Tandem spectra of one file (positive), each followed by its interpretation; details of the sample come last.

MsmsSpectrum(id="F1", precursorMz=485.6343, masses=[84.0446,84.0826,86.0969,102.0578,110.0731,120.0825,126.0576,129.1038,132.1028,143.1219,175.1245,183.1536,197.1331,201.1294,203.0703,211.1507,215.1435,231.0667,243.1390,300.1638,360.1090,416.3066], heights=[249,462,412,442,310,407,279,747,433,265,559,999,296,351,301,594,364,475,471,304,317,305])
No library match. No confident formula. Small ions: 132.1028 C6H14NO2+, 86.0969 C5H12N+, 84.0446 C4H6NO+. Possible markers: 86.0969 (leucine or isoleucine immonium), 84.0446 (glutamate or glutamine fragment). Observed at 3.9 min.

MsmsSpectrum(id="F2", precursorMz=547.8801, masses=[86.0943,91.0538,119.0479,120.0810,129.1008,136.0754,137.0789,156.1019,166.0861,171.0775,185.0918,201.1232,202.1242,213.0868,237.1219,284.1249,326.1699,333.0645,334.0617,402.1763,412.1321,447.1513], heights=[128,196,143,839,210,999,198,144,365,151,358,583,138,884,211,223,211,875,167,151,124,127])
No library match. No confident formula. Small ions: 156.1019 C8H14NO2+, 120.0810 C8H10N+, 91.0538 C7H7+. Possible markers: 120.0810 (phenylalanine immonium), 91.0538 (benzyl or tropylium). Observed at 4.0 min.

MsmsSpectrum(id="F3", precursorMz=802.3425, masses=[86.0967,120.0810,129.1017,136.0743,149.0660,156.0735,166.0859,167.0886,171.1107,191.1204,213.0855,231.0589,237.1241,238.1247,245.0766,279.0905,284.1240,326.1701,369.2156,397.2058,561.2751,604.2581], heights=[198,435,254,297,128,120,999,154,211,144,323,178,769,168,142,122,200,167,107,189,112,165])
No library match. No confident formula. Small ions: 120.0810 C8H10N+, 86.0967 C5H12N+. Possible markers: 120.0810 (phenylalanine immonium), 86.0967 (leucine or isoleucine immonium). Observed at 4.0 min.

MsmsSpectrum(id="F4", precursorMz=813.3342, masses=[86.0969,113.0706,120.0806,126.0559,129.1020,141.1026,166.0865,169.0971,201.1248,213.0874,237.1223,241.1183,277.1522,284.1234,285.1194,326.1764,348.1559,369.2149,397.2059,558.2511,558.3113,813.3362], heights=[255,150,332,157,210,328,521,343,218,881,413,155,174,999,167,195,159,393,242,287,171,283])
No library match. No confident formula. Small ions: 141.1026 C7H13N2O+, 120.0806 C8H10N+, 113.0706 C5H9N2O+, 86.0969 C5H12N+. Possible markers: 120.0806 (phenylalanine immonium), 86.0969 (leucine or isoleucine immonium). Observed at 4.0 min.

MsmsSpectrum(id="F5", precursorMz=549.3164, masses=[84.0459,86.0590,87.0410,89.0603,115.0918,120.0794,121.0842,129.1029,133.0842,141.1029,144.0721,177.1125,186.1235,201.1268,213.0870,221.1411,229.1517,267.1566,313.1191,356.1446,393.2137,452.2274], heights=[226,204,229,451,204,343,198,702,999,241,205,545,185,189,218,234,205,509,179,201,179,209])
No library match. No confident formula. Small ions: 141.1029 C7H13N2O+, 129.1029 C6H13N2O+, 89.0603 C4H9O2+, 86.0590 C4H8NO+. Possible markers: 89.0603 (polyethylene glycol unit). Observed at 4.0 min.

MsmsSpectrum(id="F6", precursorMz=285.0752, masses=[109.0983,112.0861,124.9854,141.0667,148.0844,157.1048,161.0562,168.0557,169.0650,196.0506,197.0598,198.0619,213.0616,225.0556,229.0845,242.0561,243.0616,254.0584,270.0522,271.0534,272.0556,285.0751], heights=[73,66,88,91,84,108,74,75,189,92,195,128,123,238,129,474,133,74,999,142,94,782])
C16H13O5+; most likely C16H12O5 as [M+H]+. No structure assigned. Observed at 4.1 min.
Fragment ions: 285.0751: C16H13O5+ precursor | 270.0522: C15H10O5+• | 242.0561: C14H10O4+• | 229.0845: C14H13O3+ (C2O2 lost) | 225.0556: C14H9O3+ (C2H4O2 lost) | 197.0598: C13H9O2+ (C3H4O3 lost) | 169.0650: C12H9O+ (C4H4O4 lost)
Possible structures for C16H12O5 [M+H]+ (probability): Obtusifolin, COc1c(O)c(C)cc2c1C(=O)c1c(O)cccc1C2=O (6%) | Glycitein, COc1cc2c(=O)c(-c3ccc(O)cc3)coc2cc1O (4%) | other (90%)

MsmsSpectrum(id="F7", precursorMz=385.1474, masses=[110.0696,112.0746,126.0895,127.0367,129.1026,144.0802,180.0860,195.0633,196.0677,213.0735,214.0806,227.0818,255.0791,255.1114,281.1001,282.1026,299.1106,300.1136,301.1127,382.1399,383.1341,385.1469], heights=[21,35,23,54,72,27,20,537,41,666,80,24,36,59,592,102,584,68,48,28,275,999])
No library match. Formula candidates: C14H21N6O7+ (84% of fragment height). Small ions: 129.1026 C6H13N2O+. Observed at 4.1 min.

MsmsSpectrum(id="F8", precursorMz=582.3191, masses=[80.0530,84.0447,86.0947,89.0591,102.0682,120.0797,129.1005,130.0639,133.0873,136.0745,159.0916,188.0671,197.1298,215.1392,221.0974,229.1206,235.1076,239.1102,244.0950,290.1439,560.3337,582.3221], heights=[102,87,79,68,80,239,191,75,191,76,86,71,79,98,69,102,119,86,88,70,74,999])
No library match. No confident formula. Small ions: 159.0916 C10H11N2+, 89.0591 C4H9O2+, 84.0447 C4H6NO+. Possible markers: 159.0916 (tryptophan immonium), 89.0591 (polyethylene glycol unit), 84.0447 (glutamate or glutamine fragment). Observed at 4.1 min.

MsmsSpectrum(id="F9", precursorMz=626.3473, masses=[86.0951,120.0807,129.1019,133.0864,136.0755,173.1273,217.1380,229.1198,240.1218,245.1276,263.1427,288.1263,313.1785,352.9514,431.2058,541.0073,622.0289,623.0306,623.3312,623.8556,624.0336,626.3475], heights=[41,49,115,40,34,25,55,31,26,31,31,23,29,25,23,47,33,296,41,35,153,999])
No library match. No confident formula. Small ions: 133.0864 C6H13O3+, 120.0807 C8H10N+. Possible markers: 120.0807 (phenylalanine immonium). Observed at 4.2 min.

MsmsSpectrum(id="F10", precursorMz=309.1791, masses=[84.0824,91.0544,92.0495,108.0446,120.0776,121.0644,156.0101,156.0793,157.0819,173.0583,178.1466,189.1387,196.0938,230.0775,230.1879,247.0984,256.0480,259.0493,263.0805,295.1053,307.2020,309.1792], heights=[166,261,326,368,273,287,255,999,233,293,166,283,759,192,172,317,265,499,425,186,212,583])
Tentative composition C14H26N2NaO4+. This ion alone may not settle the call. Observed at 4.2 min.

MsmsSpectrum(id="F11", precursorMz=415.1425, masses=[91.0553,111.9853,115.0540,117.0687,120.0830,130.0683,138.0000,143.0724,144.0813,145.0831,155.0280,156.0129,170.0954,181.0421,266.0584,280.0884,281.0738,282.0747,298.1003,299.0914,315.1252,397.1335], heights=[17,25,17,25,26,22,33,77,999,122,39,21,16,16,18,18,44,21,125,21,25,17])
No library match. Formula candidates: C21H21F2N4OS+ (97% of fragment height). If right, neutral C21H20F2N4OS, [M+H]+. Under C21H21F2N4OS+: main product ions: 298.1003 C16H16N3OS+, 281.0738 C16H13N2OS+, 143.0724 C5H8FN4+. Observed at 4.2 min.

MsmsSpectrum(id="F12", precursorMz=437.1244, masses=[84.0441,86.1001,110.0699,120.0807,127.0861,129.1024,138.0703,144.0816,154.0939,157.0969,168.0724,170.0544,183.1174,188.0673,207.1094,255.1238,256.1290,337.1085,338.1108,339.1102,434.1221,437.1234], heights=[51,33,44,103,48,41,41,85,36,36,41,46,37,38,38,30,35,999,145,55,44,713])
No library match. No confident formula. Small ions: 144.0816 C10H10N+, 120.0807 C8H10N+, 84.0441 C4H6NO+. Observed at 4.3 min.

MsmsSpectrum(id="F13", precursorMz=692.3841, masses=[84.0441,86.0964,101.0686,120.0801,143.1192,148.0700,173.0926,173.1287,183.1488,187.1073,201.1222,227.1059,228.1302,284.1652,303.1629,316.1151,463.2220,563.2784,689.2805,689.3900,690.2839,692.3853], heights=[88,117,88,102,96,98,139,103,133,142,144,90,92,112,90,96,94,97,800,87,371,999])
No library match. No confident formula. Small ions: 120.0801 C8H10N+, 86.0964 C5H12N+, 84.0441 C4H6NO+. Observed at 4.3 min.

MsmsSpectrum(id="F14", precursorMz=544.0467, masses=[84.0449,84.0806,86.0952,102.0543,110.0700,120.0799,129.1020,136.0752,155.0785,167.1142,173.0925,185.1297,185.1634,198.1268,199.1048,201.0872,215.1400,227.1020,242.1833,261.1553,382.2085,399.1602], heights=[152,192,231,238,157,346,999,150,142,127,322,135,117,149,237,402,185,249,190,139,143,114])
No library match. No confident formula. Small ions: 120.0799 C8H10N+, 102.0543 C4H8NO2+, 84.0806 C5H10N+, 84.0449 C4H6NO+. Possible markers: 120.0799 (phenylalanine immonium), 84.0806 (lysine or pipecolate immonium), 84.0449 (glutamate or glutamine fragment). Observed at 4.3 min.

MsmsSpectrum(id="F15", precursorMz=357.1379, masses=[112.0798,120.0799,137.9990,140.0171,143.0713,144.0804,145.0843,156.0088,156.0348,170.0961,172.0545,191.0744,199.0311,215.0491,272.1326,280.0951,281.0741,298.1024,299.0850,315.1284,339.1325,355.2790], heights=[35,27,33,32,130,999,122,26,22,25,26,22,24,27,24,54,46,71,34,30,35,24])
[M+H]+ of C18H20N4O2S; best candidate, uncertain: bacillamide C, CC(=O)NC(C)c1nc(C(=O)NCCc2c[nH]c3ccccc23)cs1. Observed at 4.3 min.
Fragment ions: 281.0741: C16H13N2OS+ (C2H8N2O lost) | 144.0804: C10H10N+
Possible structures for C18H20N4O2S [M+H]+ (probability): bacillamide C, CC(=O)NC(C)c1nc(C(=O)NCCc2c[nH]c3ccccc23)cs1 (62%) | other (38%)

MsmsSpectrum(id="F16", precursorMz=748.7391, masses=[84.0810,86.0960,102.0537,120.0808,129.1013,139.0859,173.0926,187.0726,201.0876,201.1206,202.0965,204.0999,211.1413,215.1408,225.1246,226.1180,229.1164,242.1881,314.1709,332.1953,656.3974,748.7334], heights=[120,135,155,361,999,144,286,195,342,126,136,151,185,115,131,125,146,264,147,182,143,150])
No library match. No confident formula. Small ions: 120.0808 C8H10N+, 86.0960 C5H12N+, 84.0810 C5H10N+. Possible markers: 120.0808 (phenylalanine immonium). Observed at 4.4 min.

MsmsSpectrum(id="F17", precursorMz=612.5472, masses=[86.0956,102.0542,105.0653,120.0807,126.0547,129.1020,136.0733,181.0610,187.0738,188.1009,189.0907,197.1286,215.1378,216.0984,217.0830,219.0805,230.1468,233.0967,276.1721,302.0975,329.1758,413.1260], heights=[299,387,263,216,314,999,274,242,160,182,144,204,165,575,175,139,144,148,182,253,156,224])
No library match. No confident formula. Small ions: 120.0807 C8H10N+, 105.0653 C3H9N2O2+, 102.0542 C4H8NO2+, 86.0956 C5H12N+. Possible markers: 120.0807 (phenylalanine immonium), 86.0956 (leucine or isoleucine immonium). Observed at 4.4 min.

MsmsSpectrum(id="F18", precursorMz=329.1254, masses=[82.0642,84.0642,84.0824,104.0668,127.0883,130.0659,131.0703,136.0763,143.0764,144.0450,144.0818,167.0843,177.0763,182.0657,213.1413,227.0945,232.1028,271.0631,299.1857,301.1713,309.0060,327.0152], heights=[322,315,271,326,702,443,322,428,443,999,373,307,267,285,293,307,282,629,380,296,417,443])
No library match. No confident formula. Small ions: 136.0763 C8H10NO+, 130.0659 C9H8N+, 82.0642 C5H8N+. Possible markers: 136.0763 (tyrosine immonium), 130.0659 (indole methylene). Observed at 4.4 min.

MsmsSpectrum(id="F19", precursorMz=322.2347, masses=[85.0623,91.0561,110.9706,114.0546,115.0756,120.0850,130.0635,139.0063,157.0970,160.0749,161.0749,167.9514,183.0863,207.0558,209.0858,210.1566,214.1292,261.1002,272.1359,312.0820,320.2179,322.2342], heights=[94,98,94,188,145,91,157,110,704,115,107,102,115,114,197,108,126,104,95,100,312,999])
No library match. No confident formula. Small ions: 115.0756 C6H11O2+, 114.0546 C5H8NO2+. Observed at 4.4 min.

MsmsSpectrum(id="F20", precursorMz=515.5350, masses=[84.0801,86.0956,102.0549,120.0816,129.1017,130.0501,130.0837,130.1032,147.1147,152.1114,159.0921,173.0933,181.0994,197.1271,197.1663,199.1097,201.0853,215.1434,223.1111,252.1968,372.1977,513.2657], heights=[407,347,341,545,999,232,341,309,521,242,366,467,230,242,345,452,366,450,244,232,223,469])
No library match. No confident formula. Small ions: 130.0501 C5H8NO3+, 120.0816 C8H10N+, 102.0549 C4H8NO2+, 86.0956 C5H12N+, 84.0801 C5H10N+. Possible markers: 120.0816 (phenylalanine immonium), 86.0956 (leucine or isoleucine immonium), 84.0801 (lysine or pipecolate immonium). Observed at 4.5 min.

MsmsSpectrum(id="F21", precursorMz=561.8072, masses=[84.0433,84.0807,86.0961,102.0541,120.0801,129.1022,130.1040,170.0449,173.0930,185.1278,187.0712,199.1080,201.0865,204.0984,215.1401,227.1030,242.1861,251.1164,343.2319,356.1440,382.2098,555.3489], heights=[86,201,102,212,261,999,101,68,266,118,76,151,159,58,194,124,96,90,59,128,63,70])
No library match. No confident formula. Small ions: 120.0801 C8H10N+, 102.0541 C4H8NO2+, 86.0961 C5H12N+, 84.0807 C5H10N+. Possible markers: 120.0801 (phenylalanine immonium), 84.0807 (lysine or pipecolate immonium). Observed at 4.5 min.

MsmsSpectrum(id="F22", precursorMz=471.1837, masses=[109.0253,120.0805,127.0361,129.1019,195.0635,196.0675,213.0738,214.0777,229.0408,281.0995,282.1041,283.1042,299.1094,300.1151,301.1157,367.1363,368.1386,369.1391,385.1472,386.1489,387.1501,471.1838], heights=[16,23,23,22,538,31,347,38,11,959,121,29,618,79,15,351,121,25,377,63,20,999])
Likely CC(O)CC(=O)OC(C)CC(=O)OC(C)CC(=O)OC(C)CC(=O)OC(C)CC(=O)O (C20H32O11, [M+Na]+). Observed at 4.6 min.
Fragment ions: 471.1838: C20H32NaO11+ precursor | 299.1094: C12H20NaO7+ (C8H12O4 lost) | 281.0995: C12H18NaO6+ (C8H14O5 lost) | 213.0738: C8H14NaO5+ | 195.0635: C8H12NaO4+
Possible structures for C20H32O11 [M+Na]+ (probability): CC(O)CC(=O)OC(C)CC(=O)OC(C)CC(=O)OC(C)CC(=O)OC(C)CC(=O)O (77%) | other (23%)

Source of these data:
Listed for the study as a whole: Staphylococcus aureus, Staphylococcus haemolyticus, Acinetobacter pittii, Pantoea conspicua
Mass spectrometer: maXis
Preparation in this study: 50% MeOH extraction of bacterial isolates; C18 reversed-phase UHPLC, Bruker maXis Impact QTOF, positive mode LC-MS/MS, 5 uL injection.
Material: bacterial isolate extract
Method: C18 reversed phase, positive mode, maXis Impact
Extract: 50% methanol
Title: Metabolome vs Metagenome Project
Repository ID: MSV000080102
